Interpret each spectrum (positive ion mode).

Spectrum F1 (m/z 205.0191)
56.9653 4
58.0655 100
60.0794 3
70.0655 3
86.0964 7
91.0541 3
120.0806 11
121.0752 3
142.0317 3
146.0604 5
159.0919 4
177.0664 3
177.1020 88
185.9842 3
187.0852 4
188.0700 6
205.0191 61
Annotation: Unknown. Elutes at 1.2 min.

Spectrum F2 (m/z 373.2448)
70.0653 12 C4H8N+
72.0810 39 C4H10N+
84.0443 6 C4H6NO+
84.0808 12 C5H10N+
86.0631 5
86.0965 100 C5H12N+
116.0703 6 C5H10NO2+
129.1020 16 C6H13N2O+
130.0499 26 C5H8NO3+
147.0762 49 C5H11N2O3+
161.0919 10 C6H13N2O3+
171.1486 7 C9H19N2O+
185.1642 36 C10H21N2O+
199.1796 21 C11H23N2O+
203.1028 5 C8H15N2O4+
211.0490 6
213.1604 13 C11H21N2O2+
258.9088 5
Annotation: Tentatively Ile-Ile-Gln, CCC(C)C(N)C(=O)NC(C(=O)NC(CCC(N)=O)C(=O)O)C(C)CC or a related isomer (C17H32N4O5, [M+H]+). Elutes at 1.2 min.
Possible structures for C17H32N4O5 [M+H]+ (probability): 0.08 Ile-Ile-Gln, CCC(C)C(N)C(=O)NC(C(=O)NC(CCC(N)=O)C(=O)O)C(C)CC; 0.05 Ile-Leu-Gln, CCC(C)C(N)C(=O)NC(CC(C)C)C(=O)NC(CCC(N)=O)C(=O)O; 0.04 Leu-Ile-Gln, CCC(C)C(NC(=O)C(N)CC(C)C)C(=O)NC(CCC(N)=O)C(=O)O; 0.04 Leu-Leu-Gln, CC(C)CC(N)C(=O)NC(CC(C)C)C(=O)NC(CCC(N)=O)C(=O)O; 0.79 other

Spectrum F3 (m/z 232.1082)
70.0654 7 C4H8N+
72.0809 3
81.0335 3
86.0963 4
110.0711 100 C5H8N3+
116.0705 4 C5H10NO2+
122.0712 9 C6H8N3+
135.0438 5 C8H7O2+
146.0965 3
158.0597 5 C10H8NO+
159.0805 10 C11H11O+
173.0711 4
173.0932 3
175.1190 4
186.0910 34
214.1425 3
214.1605 3
232.1071 47 C12H14N3O2+ precursor
Annotation: Best ion formula, uncertain: C12H14N3O2+. A better scan would help confirm this. Elutes at 1.3 min.

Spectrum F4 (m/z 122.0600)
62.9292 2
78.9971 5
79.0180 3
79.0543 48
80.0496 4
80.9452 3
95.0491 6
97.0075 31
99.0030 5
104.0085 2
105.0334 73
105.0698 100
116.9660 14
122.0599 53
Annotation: The ion is C7H8NO+. Elutes at 1.3 min.

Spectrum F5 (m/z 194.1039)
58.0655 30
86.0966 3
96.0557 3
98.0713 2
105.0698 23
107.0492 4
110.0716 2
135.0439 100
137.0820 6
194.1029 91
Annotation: Best ion formula, uncertain: C8H12N5O+. This spectrum alone may not be enough to confirm it. Elutes at 1.3 min.

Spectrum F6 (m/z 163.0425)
57.0339 2
61.0110 100 C2H5S+
69.0337 4 C4H5O+
71.0131 2
75.0265 89 C3H7S+
80.9451 2
91.0542 12
97.0284 22 C5H5O2+
103.0210 8 C4H7OS+
105.0334 17
105.0696 3
116.9660 7
139.9822 10
145.0314 13 C6H9O2S+
146.0963 10
163.0395 6
Annotation: [M+H]+ of C6H10O3S; best candidate, uncertain: 5-methylsulfanyl-3-oxopentanoic acid, CSCCC(=O)CC(=O)O. Elutes at 1.2 min.
Possible structures for C6H10O3S [M+H]+ (probability): 0.54 5-methylsulfanyl-3-oxopentanoic acid, CSCCC(=O)CC(=O)O; 0.13 1,2-dihydroxy-5-(methylthio)pent-1-en-3-one, CSCCC(=O)C(O)=CO; 0.33 other

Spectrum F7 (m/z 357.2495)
58.9553 3
69.9755 2
70.0654 12 C4H8N+
72.0815 3
75.8737 3
84.0809 28 C5H10N+
86.0966 17 C5H12N+
116.0706 22 C5H10NO2+
129.1021 100 C6H13N2O+
145.1150 3
168.0740 5
197.1639 6 C11H21N2O+
224.1752 6 C12H22N3O+
229.1535 8 C11H21N2O3+
242.1859 13 C12H24N3O2+
283.9320 3
357.2484 7 C17H33N4O4+ precursor
Annotation: Tentatively Lys-Leu-Pro, CC(C)CC(NC(=O)C(N)CCCCN)C(=O)N1CCCC1C(=O)O or a related isomer (C17H32N4O4, [M+H]+). Likely class: Carboxylic acids and derivatives. Elutes at 1.3 min.
Possible structures for C17H32N4O4 [M+H]+ (probability): 0.11 Lys-Leu-Pro, CC(C)CC(NC(=O)C(N)CCCCN)C(=O)N1CCCC1C(=O)O; 0.11 Lys-Ile-Pro, CCC(C)C(NC(=O)C(N)CCCCN)C(=O)N1CCCC1C(=O)O; 0.78 other

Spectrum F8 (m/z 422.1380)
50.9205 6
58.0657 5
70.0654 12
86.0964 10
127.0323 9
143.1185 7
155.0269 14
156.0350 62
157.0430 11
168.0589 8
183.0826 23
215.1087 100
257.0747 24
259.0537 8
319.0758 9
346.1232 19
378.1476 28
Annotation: Mass differences fit CO2 to 378.1476. Ranked ion formulas (unconfirmed): C19H24N3O6S+ 0.77. If right, neutral C19H23N3O6S, [M+H]+. Assuming C19H24N3O6S+: fragment formulas: 378.1476 C18H24N3O4S+, 259.0537 C13H11N2O2S+, 257.0747 C14H13N2OS+, 168.0589 C7H10N3S+, 157.0430 C6H9N2OS+, 155.0269 C6H7N2OS+, 143.1185 C7H15N2O+, 127.0323 C5H7N2S+, 86.0964 C5H12N+, 70.0654 C4H8N+, 58.0657 C3H8N+. Elutes at 1.2 min.

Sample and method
Source given for the study: environmental samples
MS platform: Q Exactive
Method: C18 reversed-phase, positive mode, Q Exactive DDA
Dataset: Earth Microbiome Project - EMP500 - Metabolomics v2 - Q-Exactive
